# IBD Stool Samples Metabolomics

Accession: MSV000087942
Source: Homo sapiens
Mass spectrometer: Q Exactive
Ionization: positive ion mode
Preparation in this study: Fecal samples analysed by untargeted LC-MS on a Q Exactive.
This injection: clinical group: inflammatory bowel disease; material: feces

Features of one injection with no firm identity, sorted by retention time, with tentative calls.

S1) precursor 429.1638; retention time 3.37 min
58.0657; 873 C3H8N+ / 67.0545; 191 C5H7+ / 73.9403; 135 / 84.0811; 165 C5H10N+ / 91.8891; 133 / 91.9044; 161
96.9407; 144 / 100.0758; 141 C5H10NO+ / 109.0450; 236 / 124.0761; 276 C7H10NO+ / 128.0710; 999 C6H10NO2+ / 166.0867; 532 C9H12NO2+
183.9935; 148 / 220.8976; 135 / 279.0645; 380 / 297.0738; 208 C15H14NaO5+ (C5H12N2O2 lost) / 304.1177; 862 C16H18NO5+ (C4H8NNaO2 lost) / 322.1063; 234 C17H17NNaO4+ (C3H9NO3 lost)
367.1650; 162 / 385.1759; 662 / 386.1792; 285 / 429.1655; 520 C20H26N2NaO7+ precursor
Assignment: Best ion formula, uncertain: C20H26N2NaO7+. This ion alone may not settle the call.

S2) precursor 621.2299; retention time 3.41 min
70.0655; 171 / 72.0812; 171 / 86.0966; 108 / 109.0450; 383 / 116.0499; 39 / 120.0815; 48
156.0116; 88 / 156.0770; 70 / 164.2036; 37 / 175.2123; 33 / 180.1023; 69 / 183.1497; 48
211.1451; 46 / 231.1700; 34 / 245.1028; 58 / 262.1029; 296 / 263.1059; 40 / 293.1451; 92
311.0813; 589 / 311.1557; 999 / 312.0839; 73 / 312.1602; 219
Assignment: Fragments with one fitting formula: 156.0770 C6H10N3O2+, 86.0966 C5H12N+, 72.0812 C4H10N+, 70.0655 C4H8N+. Commonly read as 70.0655 (proline immonium), though other structures fit. Formula: undetermined. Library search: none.

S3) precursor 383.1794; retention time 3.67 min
95.0857; 21 / 99.0443; 23 / 130.0655; 999 C9H8N+ / 131.0689; 51 / 146.0604; 22 / 180.0481; 38
182.0640; 209 C9H12NOS+ / 192.0484; 23 / 198.0593; 44 C9H12NO2S+ (C13H15N lost) / 216.0480; 34 / 238.1265; 42 C13H20NOS+ (C9H7NO lost) / 256.1378; 25
311.1219; 42 C18H19N2OS+ (C4H8O lost) / 327.1162; 169 C18H19N2O2S+ (C4H8 lost) / 328.1201; 58 / 383.1791; 46 C22H27N2O2S+ precursor
Assignment: Ion C22H27N2O2S+, likely [M+H]+ of C22H26N2O2S; structure open.

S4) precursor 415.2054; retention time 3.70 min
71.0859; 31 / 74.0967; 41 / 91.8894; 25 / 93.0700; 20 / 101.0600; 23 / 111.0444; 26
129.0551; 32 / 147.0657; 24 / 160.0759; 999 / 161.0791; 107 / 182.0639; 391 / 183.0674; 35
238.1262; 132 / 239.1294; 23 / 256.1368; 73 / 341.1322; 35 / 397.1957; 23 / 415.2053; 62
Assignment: Tentative formulas, best first: C23H31N2O3S+ (78% of fragment height). The first would be C23H30N2O3S as [M+H]+. Under C23H31N2O3S+: main product ions: 256.1368 C13H22NO2S+, 238.1262 C13H20NOS+, 182.0639 C9H12NOS+, 160.0759 C10H10NO+, 74.0967 C4H12N+. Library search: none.

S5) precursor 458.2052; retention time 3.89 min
91.8883; 122 / 123.0416; 70 C5H8NaO2+ / 124.1123; 61 C8H14N+ / 125.9087; 59 / 145.1018; 71 C11H13+ / 147.0658; 62 C6H11O4+
168.0422; 336 C9H7NNaO+ / 188.0688; 169 C9H11NNaO2+ / 189.0762; 98 C9H12NNaO2+• / 197.9097; 63 / 202.0846; 413 C10H13NNaO2+ / 289.1318; 210 C17H18N2NaO+ (C8H11NO3 lost)
290.1356; 76 / 301.2791; 62 / 302.9932; 65 / 313.1525; 648 C16H22N2NaO3+ (C9H7NO lost) / 314.1568; 135 / 333.1223; 146 C18H18N2NaO3+ (C7H11NO lost)
334.1288; 89 C18H19N2NaO3+• / 334.8707; 70 / 397.8571; 74 / 458.2058; 999 C25H29N3NaO4+ precursor
Assignment: Best ion formula, uncertain: C25H29N3NaO4+. This ion alone may not settle the call.

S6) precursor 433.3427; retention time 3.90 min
81.0702; 65 C6H9+ / 95.0856; 99 C7H11+ / 107.0856; 65 C8H11+ / 109.1015; 66 C8H13+ / 121.1014; 67 C9H13+ / 135.1172; 100 C10H15+
147.1172; 101 C11H15+ / 149.1330; 82 C11H17+ / 161.1329; 65 C12H17+ / 163.1481; 73 C12H19+ / 193.1229; 57 C12H17O2+ / 215.1800; 69 C16H23+
221.1538; 63 C14H21O2+ / 247.1693; 86 C16H23O2+ (C10H22N2O lost) / 275.2008; 69 C18H27O2+ (C8H18N2O lost) / 357.2792; 604 C24H37O2+ (C2H8N2O lost) / 358.2825; 172 / 374.3058; 999 C24H40NO2+ (C2H5NO lost)
375.3092; 280 / 392.3163; 853 C24H42NO3+ (C2H3N lost) / 393.3199; 270 / 410.3266; 97
Assignment: Best ion formula, uncertain: C26H45N2O3+. This ion alone may not settle the call.

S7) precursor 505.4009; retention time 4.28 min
63.9286; 54 / 63.9616; 54 / 70.9816; 58 / 84.0446; 79 C4H6NO+ / 84.0810; 999 C5H10N+ / 91.8892; 185
115.1507; 60 / 121.1016; 91 C9H13+ / 130.0503; 85 C5H8NO3+ / 130.0867; 190 C6H12NO2+ / 147.1133; 138 C6H15N2O2+ / 148.0607; 176 C5H10NO4+
149.8920; 63 / 169.0277; 64 / 279.1715; 66 C15H23N2O3+ / 407.8871; 75 / 446.3905; 74 / 487.3918; 160 C30H51N2O3+ (H2O lost)
488.3943; 98 / 505.3997; 255 C30H53N2O4+ precursor
Assignment: Ion C30H53N2O4+, likely [M+H]+ of C30H52N2O4; structure open. Class: Steroids and steroid derivatives.
Candidates for C30H52N2O4 [M+H]+, with the chance of each: N-epsilon-Lithocholyllysine, CC(CCC(=O)NCCCCC(N)C(=O)O)C1CCC2C3CCC4CC(O)CCC4(C)C3CCC12C: 19%; CC(CCC(=O)NC(CCCCN)C(=O)O)C1CCC2C3CCC4CC(O)CCC4(C)C3CCC12C (in silico): 7%; something else: 74%

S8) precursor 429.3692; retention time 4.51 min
84.0810; 999 C5H10N+ / 85.0843; 54 / 90.9768; 32 / 91.8885; 23 / 129.1025; 37 / 130.0868; 101 C6H12NO2+
147.1133; 49 C6H15N2O2+ / 158.9644; 33 / 348.3266; 69 C23H42NO+ (CH7NO3 lost) / 411.3588; 248 C24H47N2O3+ (H2O lost) / 412.3612; 74 / 413.3057; 40
429.3693; 37 C24H49N2O4+ precursor
Assignment: [M+H]+ of C24H48N2O4; a weak lead is 6-amino-2-(12-hydroxyoctadecanoylamino)hexanoic acid, CCCCCCC(O)CCCCCCCCCCC(=O)NC(CCCCN)C(=O)O or something close to it. Class: Carboxylic acids and derivatives.
Candidates for C24H48N2O4 [M+H]+, with the chance of each: 6-amino-2-(12-hydroxyoctadecanoylamino)hexanoic acid, CCCCCCC(O)CCCCCCCCCCC(=O)NC(CCCCN)C(=O)O: 26%; CCCCCCC(O)CCCCCCCCCCC(=O)NCCCCC(N)C(=O)O (in silico): 3%; something else: 71%

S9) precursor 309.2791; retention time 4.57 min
69.0703; 175 C5H9+ / 80.9478; 143 / 81.0701; 920 C6H9+ / 83.0856; 186 C6H11+ / 85.0651; 243 C5H9O+ / 93.0701; 176 C7H9+
95.0855; 710 C7H11+ / 97.0651; 176 C6H9O+ / 97.1013; 303 C7H13+ / 99.0806; 551 C6H11O+ / 107.0858; 306 C8H11+ / 109.1015; 478 C8H13+
121.1014; 213 C9H13+ (C11H24O2 lost) / 123.1172; 236 C9H15+ (C11H22O2 lost) / 132.8376; 141 / 149.1326; 169 C11H17+ (C9H20O2 lost) / 163.1486; 187 C12H19+ (C8H18O2 lost) / 209.1179; 879
237.1127; 999 / 291.2668; 156 / 293.2483; 233 C19H33O2+ (CH4 lost) / 309.2791; 219 C20H37O2+ precursor
Assignment: Composition C20H37O2+; not identified further.

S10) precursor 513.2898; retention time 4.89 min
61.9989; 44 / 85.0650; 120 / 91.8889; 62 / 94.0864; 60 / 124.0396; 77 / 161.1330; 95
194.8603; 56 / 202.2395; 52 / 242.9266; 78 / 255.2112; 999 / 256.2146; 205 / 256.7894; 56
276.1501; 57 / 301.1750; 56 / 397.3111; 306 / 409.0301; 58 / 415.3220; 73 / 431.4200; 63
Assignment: Fragments with one fitting formula: 161.1330 C12H17+, 124.0396 C6H6NO2+, 85.0650 C5H9O+. Formula: undetermined. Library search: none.

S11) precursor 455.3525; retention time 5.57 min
69.0703; 98 C5H9+ / 81.0703; 87 C6H9+ / 83.0858; 132 C6H11+ / 89.0598; 158 / 95.0856; 126 C7H11+ / 98.9844; 359
105.0702; 193 C8H9+ / 107.0857; 139 C8H11+ / 109.1016; 91 C8H13+ / 119.0860; 89 C9H11+ / 135.1171; 106 C10H15+ / 155.0107; 999
165.0913; 103 C10H13O2+ / 173.0212; 169 / 177.1641; 173 C13H21+ / 189.1646; 128 C14H21+ / 203.1799; 98 C15H23+ / 205.1593; 314 C14H21O+
226.8484; 87 / 295.1519; 87 / 353.0909; 88 / 365.9023; 85
Assignment: Best ion formula, uncertain: C30H47O3+.

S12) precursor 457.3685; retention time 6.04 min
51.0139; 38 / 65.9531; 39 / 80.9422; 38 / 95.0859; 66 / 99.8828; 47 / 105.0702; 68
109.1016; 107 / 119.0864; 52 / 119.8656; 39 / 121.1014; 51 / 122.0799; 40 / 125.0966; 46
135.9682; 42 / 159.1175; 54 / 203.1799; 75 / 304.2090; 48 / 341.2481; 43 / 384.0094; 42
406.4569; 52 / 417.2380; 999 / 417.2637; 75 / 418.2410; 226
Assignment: Ion C30H49O3+, likely [M+H]+ of C30H48O3; structure open. Some main peaks are unassigned, so the spectrum may be mixed.

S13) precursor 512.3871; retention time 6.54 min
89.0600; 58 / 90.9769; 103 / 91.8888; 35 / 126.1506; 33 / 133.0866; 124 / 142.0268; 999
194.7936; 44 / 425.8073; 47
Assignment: Fragments with one fitting formula: 133.0866 C6H13O3+, 89.0600 C4H9O2+. Tentative formulas, best first: C29H55NO4P+ (59% of fragment height). The first would be C29H54NO4P as [M+H]+. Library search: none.

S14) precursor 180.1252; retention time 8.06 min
56.0501; 156 C3H6N+ (C5H8N4 lost) / 81.0450; 211 C4H5N2+ (C4H9N3 lost) / 95.0605; 285 C5H7N2+ (C3H7N3 lost) / 97.0762; 236 C5H9N2+ (C3H5N3 lost) / 110.0715; 189 C5H8N3+ (C3H6N2 lost) / 111.0919; 152 C6H11N2+ (C2H3N3 lost)
112.0872; 180 C5H10N3+ (C3H4N2 lost) / 116.9722; 226 / 122.0717; 202 C6H8N3+ (C2H6N2 lost) / 123.0806; 213 / 123.0919; 184 C7H11N2+ (CH3N3 lost) / 124.0874; 112 C6H10N3+ (C2H4N2 lost)
136.0876; 171 C7H10N3+ (CH4N2 lost) / 137.0827; 999 C6H9N4+ (C2H5N lost) / 138.0860; 135 / 138.1031; 368 C7H12N3+ (CH2N2 lost) / 139.0620; 111 / 139.0984; 278 C6H11N4+ (C2H3N lost)
139.9886; 215 / 162.1029; 103 / 164.1187; 245 / 180.1249; 199 C8H14N5+ precursor
Assignment: Best ion formula, uncertain: C8H14N5+.
